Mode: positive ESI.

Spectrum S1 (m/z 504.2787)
(217.1334;100) = C13H17N2O+; (147.0762;75) = C5H11N2O3+; (294.1456;55) = C14H20N3O4+; (201.1228;44) = C9H17N2O3+; (183.1479;42); (245.1288;42) = C14H17N2O2+; (211.1442;36) = C11H19N2O2+; (159.0923;33) = C10H11N2+; (391.1933;33); (143.1188;29) = C7H15N2O+; (136.0742;29) = C6H8N4+•; (86.0977;28); (120.0786;27); (129.1016;23) = C6H13N2O+; (173.1265;23); (226.1167;19); (159.0760;18) = C6H11N2O3+; (171.1160;16) = C13H15+; (110.0715;16) = C5H8N3+; (130.0511;16); (218.1339;15); (215.1361;14); (295.1467;13); (147.1128;12) = C6H15N2O2+; (229.1193;12) = C10H17N2O4+; (187.0785;12); (229.1560;11) = C11H21N2O3+; (272.1215;11)
What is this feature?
Tentative composition C25H38N5O6+. This scan alone may not settle the call. (p = 0.68). Elutes at 212 s.

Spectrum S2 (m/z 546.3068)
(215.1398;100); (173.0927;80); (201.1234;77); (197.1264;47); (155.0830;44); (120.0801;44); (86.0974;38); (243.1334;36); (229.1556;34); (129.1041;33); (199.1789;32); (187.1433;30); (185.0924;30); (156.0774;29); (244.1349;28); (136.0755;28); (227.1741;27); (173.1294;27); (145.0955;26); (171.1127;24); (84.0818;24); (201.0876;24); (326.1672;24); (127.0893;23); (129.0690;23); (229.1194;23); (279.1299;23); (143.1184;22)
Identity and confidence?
Tentative composition C30H44NO8+. This spectrum alone may not be enough to confirm it. Much of the strong signal is not assigned to this ion. Elutes at 213 s.

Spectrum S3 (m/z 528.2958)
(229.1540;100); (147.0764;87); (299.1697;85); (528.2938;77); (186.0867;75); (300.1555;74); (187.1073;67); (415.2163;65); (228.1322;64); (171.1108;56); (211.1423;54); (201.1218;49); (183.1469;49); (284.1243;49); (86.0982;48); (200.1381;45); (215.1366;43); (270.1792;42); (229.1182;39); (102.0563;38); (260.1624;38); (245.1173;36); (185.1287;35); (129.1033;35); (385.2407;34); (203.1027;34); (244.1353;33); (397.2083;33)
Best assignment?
Low-mass fragments fit 147.0764 C5H11N2O3+. No formula scored well. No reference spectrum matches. Elutes at 213 s.

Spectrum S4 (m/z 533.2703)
(129.1025;100) = C6H13N2O+; (157.0960;84); (120.0812;70) = C8H10N+; (271.1389;69) = C11H19N4O4+; (234.1248;67) = C12H16N3O2+; (263.1379;47); (86.0991;46); (201.1246;43) = C9H17N2O3+; (143.1180;42) = C7H15N2O+; (159.0917;37) = C10H11N2+; (173.1294;34) = C8H17N2O2+; (171.1140;33); (147.0751;31); (217.0939;31) = C7H13N4O4+; (243.1333;29) = C11H19N2O4+; (116.0701;29) = C5H10NO2+; (294.1463;27); (249.1228;26) = C13H17N2O3+; (200.1366;26); (226.1189;24) = C10H16N3O3+; (155.0854;24) = C12H11+; (186.1270;23) = C13H16N+; (215.1354;23); (141.1035;23); (213.0873;21); (259.1395;20) = C10H19N4O4+; (185.0919;20) = C8H13N2O3+; (216.0983;19) = C8H14N3O4+
Identity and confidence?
C25H37N6O7+; most likely C25H36N6O7 as [M+H]+. No structure assigned. This scan alone may not settle the call. (p = 0.75). Elutes at 214 s.
Structure candidates for C25H36N6O7 [M+H]+, most likely first: CC(C)C(NC(=O)CN)C(=O)NC(CC(N)=O)C(=O)NC(Cc1ccccc1)C(=O)N1CCCC1C(=O)O 0.44 | something else 0.56

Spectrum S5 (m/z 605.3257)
(244.1272;100) = C8H16N6O3+•; (215.1378;55); (201.1218;38); (187.1425;33); (183.1498;23) = C10H19N2O+; (129.1006;22); (243.1350;22); (120.0807;21) = C8H10N+; (200.1392;21) = C9H18N3O2+; (245.1314;20); (229.1552;19) = C11H21N2O3+; (211.1434;15) = C11H19N2O2+; (147.0758;14) = C5H11N2O3+; (213.0835;14) = C4H13N4O6+; (143.1171;14) = C7H15N2O+; (228.1324;13) = C8H16N6O2+•; (212.0986;13); (229.1194;13); (185.0921;13) = C8H13N2O3+; (183.1112;13) = C7H13N5O+•; (231.0980;12); (159.0892;12); (157.1320;12); (230.1178;12) = C14H16NO2+; (197.1317;12) = C15H17+; (136.0723;11) = C3H10N3O3+; (227.1015;11); (173.1271;11)
Identity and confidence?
C29H45N6O8+; most likely C29H44N6O8 as [M+H]+. No structure assigned. This scan alone may not settle the call. (p = 0.88). Elutes at 214 s.

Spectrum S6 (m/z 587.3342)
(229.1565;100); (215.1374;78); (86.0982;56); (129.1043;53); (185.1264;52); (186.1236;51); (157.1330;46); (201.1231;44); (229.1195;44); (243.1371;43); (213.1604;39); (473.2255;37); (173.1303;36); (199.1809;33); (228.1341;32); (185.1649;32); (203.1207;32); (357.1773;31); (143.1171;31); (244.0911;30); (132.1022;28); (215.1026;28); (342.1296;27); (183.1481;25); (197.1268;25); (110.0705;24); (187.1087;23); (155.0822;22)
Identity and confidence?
Low-mass fragments fit 132.1022 C6H14NO2+, 110.0705 C5H8N3+. No formula scored well. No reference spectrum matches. Elutes at 214 s.

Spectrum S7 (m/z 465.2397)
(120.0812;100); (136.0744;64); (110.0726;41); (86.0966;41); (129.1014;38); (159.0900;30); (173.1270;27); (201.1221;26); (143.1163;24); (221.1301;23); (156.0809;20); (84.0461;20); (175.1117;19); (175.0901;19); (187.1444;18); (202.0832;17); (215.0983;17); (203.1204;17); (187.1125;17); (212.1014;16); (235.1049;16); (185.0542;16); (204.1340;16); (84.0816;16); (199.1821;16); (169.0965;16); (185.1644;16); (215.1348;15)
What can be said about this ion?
Low-mass fragments fit 156.0809 C11H10N+, 120.0812 C8H10N+, 86.0966 C5H12N+, 84.0816 C5H10N+. No formula scored well. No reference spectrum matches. Elutes at 216 s.

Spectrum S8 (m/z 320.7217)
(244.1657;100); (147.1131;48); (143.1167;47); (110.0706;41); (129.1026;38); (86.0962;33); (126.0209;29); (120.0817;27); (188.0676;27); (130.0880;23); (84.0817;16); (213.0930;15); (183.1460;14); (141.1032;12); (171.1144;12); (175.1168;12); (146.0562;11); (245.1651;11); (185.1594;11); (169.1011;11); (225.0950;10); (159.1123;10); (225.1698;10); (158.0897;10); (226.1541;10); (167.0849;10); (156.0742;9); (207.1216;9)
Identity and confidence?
Low-mass fragments fit 120.0817 C8H10N+, 110.0706 C5H8N3+, 86.0962 C5H12N+, 84.0817 C5H10N+. No formula scored well. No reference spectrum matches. Elutes at 216 s.

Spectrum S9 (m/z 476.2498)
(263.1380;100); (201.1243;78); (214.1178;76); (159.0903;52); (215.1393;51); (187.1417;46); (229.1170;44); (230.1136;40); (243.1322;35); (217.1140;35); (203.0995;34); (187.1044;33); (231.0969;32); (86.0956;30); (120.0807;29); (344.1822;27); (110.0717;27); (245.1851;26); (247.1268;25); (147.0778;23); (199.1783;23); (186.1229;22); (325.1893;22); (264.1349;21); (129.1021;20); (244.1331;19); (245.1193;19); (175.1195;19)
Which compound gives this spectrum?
Low-mass fragments fit 120.0807 C8H10N+, 86.0956 C5H12N+. No formula scored well. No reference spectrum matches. Elutes at 217 s.

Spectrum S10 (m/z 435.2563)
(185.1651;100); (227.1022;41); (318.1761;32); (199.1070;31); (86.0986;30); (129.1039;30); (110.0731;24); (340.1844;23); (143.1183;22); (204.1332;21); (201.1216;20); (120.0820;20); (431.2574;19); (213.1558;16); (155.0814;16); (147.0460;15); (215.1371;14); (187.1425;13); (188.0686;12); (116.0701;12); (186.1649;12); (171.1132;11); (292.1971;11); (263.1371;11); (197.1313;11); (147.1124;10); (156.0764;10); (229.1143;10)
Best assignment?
Low-mass fragments fit 156.0764 C6H10N3O2+, 147.1124 C6H15N2O2+, 143.1183 C7H15N2O+, 116.0701 C5H10NO2+. No formula scored well. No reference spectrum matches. Elutes at 218 s.

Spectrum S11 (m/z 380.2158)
(187.1434;100) = C9H19N2O2+ loss of C10H11NO3; (110.0738;12); (129.1024;12) = C6H13N2O+; (215.1387;10) = C10H19N2O3+ loss of C9H11NO2; (188.1444;9); (86.0971;9) = C5H12N+; (175.1174;8); (120.0817;8) = C8H10N+; (156.0772;8) = C6H10N3O2+; (136.0768;7); (147.1133;6) = C6H15N2O2+; (244.1667;5) = C11H22N3O3+ loss of C8H8O2; (239.1076;5) = C16H15O2+ loss of C3H15N3O3; (183.1101;4); (143.1166;4); (235.1133;4); (84.0473;4); (101.0723;4); (169.1315;4); (216.0992;4); (201.1230;3); (166.0871;3); (159.0907;3); (211.1214;3); (211.1433;3); (197.1289;3); (132.0791;3); (244.0932;3)
What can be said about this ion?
Tentative composition C19H30N3O5+. (p = 0.56). Elutes at 218 s.
Structure candidates for C19H29N3O5 [M+H]+, most likely first: Thr-Ile-Phe, CCC(C)C(NC(=O)C(N)C(C)O)C(=O)NC(Cc1ccccc1)C(=O)O 0.16 | Thr-Leu-Phe, CC(C)CC(NC(=O)C(N)C(C)O)C(=O)NC(Cc1ccccc1)C(=O)O 0.09 | Leu-Thr-Phe, CC(C)CC(N)C(=O)NC(C(=O)NC(Cc1ccccc1)C(=O)O)C(C)O 0.04 | something else 0.71

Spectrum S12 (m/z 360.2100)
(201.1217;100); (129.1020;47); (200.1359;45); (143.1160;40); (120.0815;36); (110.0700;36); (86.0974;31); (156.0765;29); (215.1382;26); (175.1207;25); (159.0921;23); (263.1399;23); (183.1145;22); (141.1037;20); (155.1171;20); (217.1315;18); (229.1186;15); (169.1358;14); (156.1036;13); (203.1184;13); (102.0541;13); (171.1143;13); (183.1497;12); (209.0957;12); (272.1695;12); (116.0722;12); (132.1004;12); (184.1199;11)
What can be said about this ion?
Low-mass fragments fit 159.0921 C10H11N2+, 156.0765 C6H10N3O2+, 120.0815 C8H10N+, 102.0541 C4H8NO2+, 86.0974 C5H12N+. No formula scored well. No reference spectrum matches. Elutes at 218 s.

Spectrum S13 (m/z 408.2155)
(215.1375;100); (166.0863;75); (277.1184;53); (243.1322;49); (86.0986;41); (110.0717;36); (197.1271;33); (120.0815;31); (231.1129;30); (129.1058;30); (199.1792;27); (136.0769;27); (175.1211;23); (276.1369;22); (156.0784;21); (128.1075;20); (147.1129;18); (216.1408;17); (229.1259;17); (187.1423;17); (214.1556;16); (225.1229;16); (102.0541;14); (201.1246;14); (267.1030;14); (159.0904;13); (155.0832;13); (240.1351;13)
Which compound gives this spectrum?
Low-mass fragments fit 147.1129 C6H15N2O2+, 128.1075 C7H14NO+, 120.0815 C8H10N+, 102.0541 C4H8NO2+. No formula scored well. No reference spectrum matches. Elutes at 220 s.

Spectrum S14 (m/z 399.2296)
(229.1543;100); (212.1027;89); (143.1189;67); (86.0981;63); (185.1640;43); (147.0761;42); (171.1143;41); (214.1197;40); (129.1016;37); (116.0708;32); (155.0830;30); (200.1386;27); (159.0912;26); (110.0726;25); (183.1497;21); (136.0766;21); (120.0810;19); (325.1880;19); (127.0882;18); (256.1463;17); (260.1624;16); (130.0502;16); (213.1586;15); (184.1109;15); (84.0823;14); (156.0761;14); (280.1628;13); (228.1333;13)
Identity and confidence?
Low-mass fragments fit 159.0912 C10H11N2+, 156.0761 C6H10N3O2+, 147.0761 C5H11N2O3+, 143.1189 C7H15N2O+, 136.0766 C8H10NO+, 130.0502 C5H8NO3+, 120.0810 C8H10N+, 116.0708 C5H10NO2+. No formula scored well. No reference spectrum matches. Elutes at 220 s.

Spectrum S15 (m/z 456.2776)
(200.1393;100) = C9H18N3O2+; (229.1520;64); (201.1216;63); (183.1122;52) = C9H15N2O2+; (129.1023;50) = C6H13N2O+; (147.0434;50) = C9H7O2+; (86.0986;50); (204.0993;43); (212.1014;37); (116.0706;33) = C5H10NO2+; (217.1323;32) = C11H15N5+•; (141.1029;30) = C7H13N2O+; (163.0383;30) = C9H7O3+; (228.1322;30); (110.0727;29); (143.1189;28) = C7H15N2O+; (183.1465;27); (127.0866;25) = C6H11N2O+; (292.2053;25); (120.0793;23); (136.0762;22) = C8H10NO+; (169.1315;22); (155.0841;21); (169.0935;20); (213.0860;20); (155.1171;19) = C8H15N2O+; (309.1951;19); (275.1729;18)
Best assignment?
Tentative composition C21H38N5O6+. This scan alone may not settle the call. (p = 0.56). Elutes at 221 s.

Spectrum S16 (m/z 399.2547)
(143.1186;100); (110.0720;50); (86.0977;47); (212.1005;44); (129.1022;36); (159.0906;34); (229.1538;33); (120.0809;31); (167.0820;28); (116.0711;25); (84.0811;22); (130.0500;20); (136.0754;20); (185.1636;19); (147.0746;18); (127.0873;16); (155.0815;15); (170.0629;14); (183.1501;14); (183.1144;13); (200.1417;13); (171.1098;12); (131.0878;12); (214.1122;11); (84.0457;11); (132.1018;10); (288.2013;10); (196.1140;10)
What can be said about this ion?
Low-mass fragments fit 143.1186 C7H15N2O+, 130.0500 C5H8NO3+, 127.0873 C6H11N2O+, 120.0809 C8H10N+, 116.0711 C5H10NO2+, 84.0811 C5H10N+. No formula scored well. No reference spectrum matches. Elutes at 222 s.

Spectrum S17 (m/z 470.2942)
(214.1541;100) = C10H20N3O2+; (196.1449;70) = C10H18N3O+; (197.1283;69) = C10H17N2O2+; (229.1527;67); (242.1439;35); (243.1321;32) = C9H17N5O3+•; (224.1384;31) = C11H18N3O2+; (199.1813;30) = C11H23N2O+; (201.1227;30) = C9H17N2O3+; (86.0967;29) = C5H12N+; (110.0751;28); (215.1397;27) = C10H19N2O3+; (116.0723;27); (143.1165;25); (198.1281;24) = C14H16N+; (183.1492;22) = C10H19N2O+; (102.0570;19); (177.0551;19) = C10H9O3+; (147.0437;19) = C9H7O2+; (129.0676;19); (120.0800;19) = C8H10N+; (129.1043;18); (355.2310;18); (166.0886;18); (131.1200;16); (225.1266;16) = C16H17O+; (185.1669;15); (155.0810;15) = C7H11N2O2+
Annotation?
Tentative composition C22H40N5O6+. (p = 0.69). Elutes at 222 s.
Structure candidates for C22H39N5O6 [M+H]+, most likely first: Gln-Leu-Leu-Pro, CC(C)CC(NC(=O)C(N)CCC(N)=O)C(=O)NC(CC(C)C)C(=O)N1CCCC1C(=O)O 0.17 | something else 0.83

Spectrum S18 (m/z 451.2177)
(120.0808;100) = C8H10N+; (143.1176;33) = C7H15N2O+; (121.0843;29); (110.0723;23) = C5H8N3+; (147.0438;19) = C9H7O2+; (163.0382;18) = C9H7O3+; (84.0839;17); (129.1006;16); (147.1136;16) = C6H15N2O2+; (204.1008;15) = C10H12N4O+•; (215.1410;14) = C13H17N3+•; (136.0751;14) = C8H10NO+; (86.0971;12) = C5H12N+; (159.0944;11); (167.0856;10) = C13H11+; (187.1424;9); (281.1104;9) = C8H17N4O7+ loss of C13H14; (209.0918;9) = C10H13N2O3+; (195.1087;9) = C5H15N4O4+; (155.0849;9) = C12H11+; (227.1040;9) = C10H15N2O4+; (171.1491;8) = C9H19N2O+; (130.0869;8) = C6H12NO2+; (220.0948;8); (251.1463;8); (143.0822;8) = C6H11N2O2+; (198.0897;8); (84.0454;8) = C4H6NO+
Best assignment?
C21H31N4O7+; most likely C21H30N4O7 as [M+H]+. No structure assigned. This scan alone may not settle the call. (p = 0.71). Elutes at 222 s.

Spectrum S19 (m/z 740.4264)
(471.2552;100); (212.1034;69) = C9H14N3O3+; (325.1851;49); (472.2615;30); (229.1549;29) = C11H21N2O3+; (740.4280;19) = C33H58N9O10+ precursor; (594.3605;17); (229.1214;16) = C15H17O2+; (260.1629;15) = C12H18N7+; (243.1294;15) = C6H19N4O6+; (201.1234;14) = C9H17N2O3+; (454.2290;14) = C20H32N5O7+; (215.1356;13); (228.1302;13) = C5H18N5O5+; (464.2451;12); (326.1747;12) = C20H24NO3+; (481.2746;11); (584.3522;11); (272.1794;10); (342.2054;10); (197.1283;10) = C10H17N2O2+; (230.1132;9) = C9H16N3O4+; (297.1925;9); (328.1793;9) = C22H22N3+; (738.4049;8); (143.1173;8) = C7H15N2O+; (101.0722;8); (185.1062;8)
Annotation?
C33H58N9O10+; most likely C33H57N9O10 as [M+H]+. No structure assigned. This scan alone may not settle the call. (p = 0.79). Elutes at 222 s.

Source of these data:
Organism: Mus musculus
Acquired on: maXis 4G
Study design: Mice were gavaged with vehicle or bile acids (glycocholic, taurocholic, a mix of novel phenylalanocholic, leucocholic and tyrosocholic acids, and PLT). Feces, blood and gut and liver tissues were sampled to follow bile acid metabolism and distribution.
Run details: treatment: glycocholic acid gavage; extract: methanol-water (7:3); material: jejunum
Dataset: Bile acids gavage experiment
Accession: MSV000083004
